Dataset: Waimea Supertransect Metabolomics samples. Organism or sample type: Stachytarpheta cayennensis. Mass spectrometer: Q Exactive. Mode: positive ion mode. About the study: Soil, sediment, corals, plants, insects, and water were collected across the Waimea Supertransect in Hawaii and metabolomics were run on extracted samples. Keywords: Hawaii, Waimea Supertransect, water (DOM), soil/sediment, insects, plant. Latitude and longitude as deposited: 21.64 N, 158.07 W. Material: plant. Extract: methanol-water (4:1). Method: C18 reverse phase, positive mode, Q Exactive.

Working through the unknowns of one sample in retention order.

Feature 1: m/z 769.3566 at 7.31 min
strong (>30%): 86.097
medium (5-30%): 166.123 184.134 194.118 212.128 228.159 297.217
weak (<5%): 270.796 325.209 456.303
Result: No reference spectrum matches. Formula: undetermined. Small ions: 166.123 C10H16NO+, 86.097 C5H12N+. Commonly read as 86.097 (leucine or isoleucine immonium), though other structures fit.

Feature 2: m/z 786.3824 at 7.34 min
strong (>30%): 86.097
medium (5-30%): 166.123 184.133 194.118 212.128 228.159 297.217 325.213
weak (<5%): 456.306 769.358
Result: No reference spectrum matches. Formula: undetermined. Small ions: 166.123 C10H16NO+, 86.097 C5H12N+. Commonly read as 86.097 (leucine or isoleucine immonium), though other structures fit.

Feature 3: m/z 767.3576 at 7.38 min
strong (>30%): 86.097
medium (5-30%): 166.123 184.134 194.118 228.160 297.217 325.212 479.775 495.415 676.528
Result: C37H60BrN4O8+; most likely C37H59BrN4O8 as [M+H]+. No structure assigned. (p = 0.71).
Peak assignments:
  86.097 = C5H12N+
  166.123 = C10H16NO+
  184.134 = C10H18NO2+
  194.118 = C11H16NO2+
  228.160 = C12H22NO3+
  297.217 = C16H29N2O3+
  325.212 = C17H29N2O4+
  495.415 = C29H55N2O4+
Ranked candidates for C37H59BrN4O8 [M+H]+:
  Odobromoamide, CCC(C)C1C(=O)OC(C(C)C)C(=O)N2CCCC2C(=O)N(C)C(C(C)C)C(=O)OC(CCCC#CBr)C(C)C(=O)NC(C(C)C)C(=O)N1C: 0.39
  none of these: 0.61

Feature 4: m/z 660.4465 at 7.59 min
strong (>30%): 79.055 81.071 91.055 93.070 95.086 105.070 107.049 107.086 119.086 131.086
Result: Tentative composition C38H62NO8+. (p = 0.79).
Peak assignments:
  79.055 = C6H7+
  81.071 = C6H9+
  91.055 = C7H7+
  93.070 = C7H9+
  95.086 = C7H11+
  105.070 = C8H9+
  107.049 = C7H7O+
  107.086 = C8H11+
  119.086 = C9H11+
  131.086 = C10H11+

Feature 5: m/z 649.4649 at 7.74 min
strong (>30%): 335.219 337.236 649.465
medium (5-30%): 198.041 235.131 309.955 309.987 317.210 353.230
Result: Tentative composition C36H66NaO8+. (p = 0.64).
Peak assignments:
  235.131 = C12H20NaO3+
  317.210 = C18H30NaO3+
  335.219 = C18H32NaO4+
  337.236 = C18H34NaO4+
  353.230 = C18H34NaO5+
  649.465 = C36H66NaO8+ precursor

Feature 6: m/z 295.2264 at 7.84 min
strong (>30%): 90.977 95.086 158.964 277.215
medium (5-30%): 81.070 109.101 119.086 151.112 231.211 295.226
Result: C18H31O3+; most likely C18H30O3 as [M+H]+. No structure assigned. (p = 0.80).
Peak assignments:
  81.070 = C6H9+
  95.086 = C7H11+
  109.101 = C8H13+
  119.086 = C9H11+
  151.112 = C10H15O+
  231.211 = C17H27+
  277.215 = C18H29O2+
  295.226 = C18H31O3+ precursor

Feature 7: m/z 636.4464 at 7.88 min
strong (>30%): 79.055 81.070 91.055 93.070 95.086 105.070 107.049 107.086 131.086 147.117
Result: Tentative composition C36H62NO8+. This ion alone may not settle the call. (p = 0.71).
Peak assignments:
  79.055 = C6H7+
  81.070 = C6H9+
  91.055 = C7H7+
  93.070 = C7H9+
  95.086 = C7H11+
  105.070 = C8H9+
  107.049 = C7H7O+
  107.086 = C8H11+
  131.086 = C10H11+
  147.117 = C11H15+

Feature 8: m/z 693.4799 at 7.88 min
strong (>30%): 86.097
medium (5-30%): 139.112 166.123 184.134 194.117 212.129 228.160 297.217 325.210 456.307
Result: Tentatively Veraguamide I, (rel)-, CCCCCC1OC(=O)C(C(C)C)N(C)C(=O)C2CCCN2C(=O)C(C(C)CC)OC(=O)C(C(C)C)N(C)C(=O)C(C(C)C)N=C(O)C1C or a related isomer (C37H64N4O8, [M+H]+). (p = 0.59).
Peak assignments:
  86.097 = C5H12N+
  139.112 = C9H15O+
  166.123 = C10H16NO+
  184.134 = C10H18NO2+
  212.129 = C11H18NO3+
  228.160 = C12H22NO3+
  297.217 = C16H29N2O3+
  456.307 = C23H42N3O6+
Ranked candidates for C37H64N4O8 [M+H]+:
  Veraguamide I, (rel)-, CCCCCC1OC(=O)C(C(C)C)N(C)C(=O)C2CCCN2C(=O)C(C(C)CC)OC(=O)C(C(C)C)N(C)C(=O)C(C(C)C)N=C(O)C1C: 0.59
  none of these: 0.41

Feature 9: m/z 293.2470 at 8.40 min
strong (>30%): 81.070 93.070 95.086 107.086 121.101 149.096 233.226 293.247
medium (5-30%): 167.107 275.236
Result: A weak lead: FA 19:3, C19H32O2, [M+H]+. (p = 0.63).
Peak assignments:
  81.070 = C6H9+
  93.070 = C7H9+
  95.086 = C7H11+
  107.086 = C8H11+
  121.101 = C9H13+
  149.096 = C10H13O+
  167.107 = C10H15O2+
  233.226 = C17H29+
  275.236 = C19H31O+
  293.247 = C19H33O2+ precursor

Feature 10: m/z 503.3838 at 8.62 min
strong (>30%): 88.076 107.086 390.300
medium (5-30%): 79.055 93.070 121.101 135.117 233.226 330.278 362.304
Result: Tentative composition C30H51N2O4+. (p = 0.62).
Peak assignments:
  79.055 = C6H7+
  88.076 = C4H10NO+
  93.070 = C7H9+
  107.086 = C8H11+
  121.101 = C9H13+
  135.117 = C10H15+
  233.226 = C17H29+
  362.304 = C23H40NO2+
  390.300 = C24H40NO3+
Ranked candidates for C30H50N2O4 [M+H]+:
  CC(C)C(=O)NC1CCC23CC24C(=O)CC2(C)C(C(C)N(C)C)C(O)CC2(C)C4CCC3C1(C)CO: 0.36
  none of these: 0.64

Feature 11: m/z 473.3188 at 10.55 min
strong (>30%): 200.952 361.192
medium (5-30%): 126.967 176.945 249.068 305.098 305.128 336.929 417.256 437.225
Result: Tentative composition C29H46O3P+.

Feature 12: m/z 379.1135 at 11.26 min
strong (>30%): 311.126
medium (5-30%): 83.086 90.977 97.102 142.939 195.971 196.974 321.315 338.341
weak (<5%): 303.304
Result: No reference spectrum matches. Formula: undetermined. Small ions: 97.102 C7H13+, 83.086 C6H11+.

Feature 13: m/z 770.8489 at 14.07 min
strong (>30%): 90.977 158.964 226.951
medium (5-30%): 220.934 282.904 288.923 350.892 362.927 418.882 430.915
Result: Probably not a sample metabolite as such: salt cluster ion, C11H11O22Na12+. (p = 0.53)
